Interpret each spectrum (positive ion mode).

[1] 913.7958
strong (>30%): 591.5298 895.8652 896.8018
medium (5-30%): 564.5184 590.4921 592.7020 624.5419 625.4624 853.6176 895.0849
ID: Composition C57H105N2O6+; not identified further. Another ion of the same compound would help confirm this. Retention 27.3 min.

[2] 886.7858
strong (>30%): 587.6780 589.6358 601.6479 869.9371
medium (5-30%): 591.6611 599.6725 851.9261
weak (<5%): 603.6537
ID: Best ion formula, uncertain: C56H104NO6+. Retention 27.5 min.

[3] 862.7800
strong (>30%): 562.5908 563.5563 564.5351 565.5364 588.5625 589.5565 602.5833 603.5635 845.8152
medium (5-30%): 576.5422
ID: Composition C54H102NO6+; not identified further. What was isolated is the M+2 isotope of that ion. Retention 27.5 min.

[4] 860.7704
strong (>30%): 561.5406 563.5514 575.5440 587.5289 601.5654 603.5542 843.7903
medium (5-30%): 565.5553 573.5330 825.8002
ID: Best ion formula, uncertain: C54H102NO6+. Retention 27.6 min.

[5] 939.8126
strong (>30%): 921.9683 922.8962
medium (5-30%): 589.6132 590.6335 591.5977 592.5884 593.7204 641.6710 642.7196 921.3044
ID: Best ion formula, uncertain: C59H107N2O6+. Another ion of the same compound would help confirm this. Retention 27.6 min.

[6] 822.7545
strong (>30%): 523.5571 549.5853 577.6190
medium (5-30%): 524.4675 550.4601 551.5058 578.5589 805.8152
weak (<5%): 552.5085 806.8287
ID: Composition C51H100NO6+; not identified further. Class: Glycerolipids. A better scan would help confirm this. Confidence 0.96. Retention 27.6 min.

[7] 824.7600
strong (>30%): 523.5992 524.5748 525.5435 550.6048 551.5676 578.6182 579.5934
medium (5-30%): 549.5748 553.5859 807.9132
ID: Best ion formula, uncertain: C51H100NO6+. What was isolated is the M+2 isotope of that ion. Retention 27.7 min.

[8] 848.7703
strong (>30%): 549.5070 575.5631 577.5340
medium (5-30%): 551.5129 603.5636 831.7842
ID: Best ion formula, uncertain: C53H102NO6+. Retention 27.7 min.

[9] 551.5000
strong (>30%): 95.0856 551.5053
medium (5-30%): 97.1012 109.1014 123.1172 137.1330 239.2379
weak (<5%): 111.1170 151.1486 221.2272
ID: Low-mass fragments fit 151.1486 C11H19+, 137.1330 C10H17+, 123.1172 C9H15+, 111.1170 C8H15+, 109.1014 C8H13+, 97.1012 C7H13+, 95.0856 C7H11+. Retention 27.8 min.

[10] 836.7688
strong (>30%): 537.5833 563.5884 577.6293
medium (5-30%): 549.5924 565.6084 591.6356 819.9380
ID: Composition C52H102NO6+; not identified further. Class: Glycerolipids. A better scan would help confirm this. Confidence 0.98. Retention 27.8 min.

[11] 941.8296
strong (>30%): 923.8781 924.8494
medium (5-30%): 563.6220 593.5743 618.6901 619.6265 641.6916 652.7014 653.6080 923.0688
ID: Best ion formula, uncertain: C59H109N2O6+. Another ion of the same compound would help confirm this. Retention 27.8 min.

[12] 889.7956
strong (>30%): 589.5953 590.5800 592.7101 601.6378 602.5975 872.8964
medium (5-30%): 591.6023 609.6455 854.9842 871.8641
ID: Best ion formula, uncertain: C55H105N2O6+. Another ion of the same compound would help confirm this. Retention 27.8 min.

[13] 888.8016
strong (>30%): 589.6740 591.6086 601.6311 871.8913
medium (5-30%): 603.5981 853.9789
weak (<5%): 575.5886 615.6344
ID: Peaks explained: 601.6311 C42H81O+, 591.6086 C40H79O2+. Best ion formula, uncertain: C56H106NO6+. Confidence 0.64. Retention 27.9 min.

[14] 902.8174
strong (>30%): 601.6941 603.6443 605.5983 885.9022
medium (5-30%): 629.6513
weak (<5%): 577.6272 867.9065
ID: Composition C57H108NO6+; not identified further. A better scan would help confirm this. Retention 28.3 min.

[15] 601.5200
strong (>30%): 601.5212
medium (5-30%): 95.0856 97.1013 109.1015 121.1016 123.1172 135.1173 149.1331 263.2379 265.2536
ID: Peaks explained: 265.2536 C18H33O+, 263.2379 C18H31O+, 135.1173 C10H15+, 121.1016 C9H13+, 109.1015 C8H13+, 95.0856 C7H11+. Best ion formula, uncertain: C39H69O4+. Confidence 0.85. Retention 28.3 min.

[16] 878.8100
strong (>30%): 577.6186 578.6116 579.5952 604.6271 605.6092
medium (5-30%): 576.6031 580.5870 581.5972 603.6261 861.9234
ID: Best ion formula, uncertain: C55H106NO6+. What was isolated is the M+2 isotope of that ion. Retention 28.3 min.

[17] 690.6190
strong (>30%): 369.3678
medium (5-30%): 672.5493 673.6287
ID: Best ion formula, uncertain: C47H80NO2+. A better scan would help confirm this. Some main peaks are unassigned, so the spectrum may be mixed. Retention 28.3 min.

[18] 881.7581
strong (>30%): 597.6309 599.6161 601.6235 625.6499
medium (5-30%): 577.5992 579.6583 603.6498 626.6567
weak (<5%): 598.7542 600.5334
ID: C55H102NaO6+; most likely C55H102O6 as [M+Na]+. No structure assigned. A better scan would help confirm this. Confidence 0.90. Retention 28.4 min.

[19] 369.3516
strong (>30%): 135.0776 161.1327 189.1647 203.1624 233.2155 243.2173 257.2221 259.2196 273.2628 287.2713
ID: Best ion formula, uncertain: C27H45+. A better scan would help confirm this. Some main peaks are unassigned, so the spectrum may be mixed. Retention 28.4 min.

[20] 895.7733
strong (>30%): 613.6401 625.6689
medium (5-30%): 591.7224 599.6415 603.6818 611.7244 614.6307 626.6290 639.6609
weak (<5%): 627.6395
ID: Composition C56H104NaO6+; not identified further. A better scan would help confirm this. Retention 28.4 min.

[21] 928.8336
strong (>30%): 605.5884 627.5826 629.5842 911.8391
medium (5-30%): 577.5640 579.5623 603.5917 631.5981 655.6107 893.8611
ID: Composition C59H110NO6+; not identified further. Retention 28.5 min.

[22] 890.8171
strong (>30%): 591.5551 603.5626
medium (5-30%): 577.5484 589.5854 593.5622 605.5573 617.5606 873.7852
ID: Best ion formula, uncertain: C56H108NO6+. A better scan would help confirm this. Retention 28.5 min.

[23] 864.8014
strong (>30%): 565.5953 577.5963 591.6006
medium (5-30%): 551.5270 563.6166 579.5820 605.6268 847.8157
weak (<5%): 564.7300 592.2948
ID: Fragments: 605.6268 C41H81O2+, 565.5953 C38H77O2+. Best ion formula, uncertain: C54H106NO6+. Retention 28.5 min.

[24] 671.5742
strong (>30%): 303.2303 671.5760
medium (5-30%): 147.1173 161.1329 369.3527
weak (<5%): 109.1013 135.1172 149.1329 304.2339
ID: Main product ions: 369.3527 C27H45+, 303.2303 C18H32NaO2+, 161.1329 C12H17+, 147.1173 C11H15+. A weak lead: CE 18:2, C45H76O2, [M+Na]+. Confidence 0.57. Retention 28.5 min.

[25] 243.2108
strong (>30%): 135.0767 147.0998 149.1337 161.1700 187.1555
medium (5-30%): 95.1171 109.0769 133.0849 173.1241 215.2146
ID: Composition C18H27+; not identified further. A better scan would help confirm this. Some main peaks are unassigned, so the spectrum may be mixed. Retention 28.6 min.

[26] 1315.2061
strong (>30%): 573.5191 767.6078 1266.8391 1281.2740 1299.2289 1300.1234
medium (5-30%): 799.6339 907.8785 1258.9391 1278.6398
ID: Best ion formula, uncertain: C90H156NO4+. Another ion of the same compound would help confirm this. Some main peaks are unassigned, so the spectrum may be mixed. Retention 28.6 min.

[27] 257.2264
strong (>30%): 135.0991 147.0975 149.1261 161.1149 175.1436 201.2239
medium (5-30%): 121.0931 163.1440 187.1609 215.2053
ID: Composition C19H29+; not identified further. A better scan would help confirm this. Some main peaks are unassigned, so the spectrum may be mixed. Retention 28.6 min.

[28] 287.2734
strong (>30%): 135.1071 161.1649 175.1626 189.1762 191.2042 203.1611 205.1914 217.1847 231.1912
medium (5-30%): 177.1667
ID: Composition C21H35+; not identified further. A better scan would help confirm this. Some main peaks are unassigned, so the spectrum may be mixed. Retention 28.6 min.

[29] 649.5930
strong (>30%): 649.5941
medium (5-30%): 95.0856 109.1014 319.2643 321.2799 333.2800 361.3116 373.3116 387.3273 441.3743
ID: Peaks explained: 373.3116 C25H41O2+, 361.3116 C24H41O2+, 333.2800 C22H37O2+, 319.2643 C21H35O2+, 109.1014 C8H13+, 95.0856 C7H11+. Best ion formula, uncertain: C45H77O2+. Confidence 0.77. Retention 28.6 min.

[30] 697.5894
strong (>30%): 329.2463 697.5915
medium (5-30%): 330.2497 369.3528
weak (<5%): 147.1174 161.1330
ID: Fragments: 369.3528 C27H45+, 329.2463 C20H34NaO2+, 161.1330 C12H17+. C47H78NaO2+; most likely C47H78O2 as [M+Na]+. No structure assigned. Confidence 0.95. Retention 28.7 min.

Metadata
Sample origin: Homo sapiens
Acquired on: LTQ Velos ETD
This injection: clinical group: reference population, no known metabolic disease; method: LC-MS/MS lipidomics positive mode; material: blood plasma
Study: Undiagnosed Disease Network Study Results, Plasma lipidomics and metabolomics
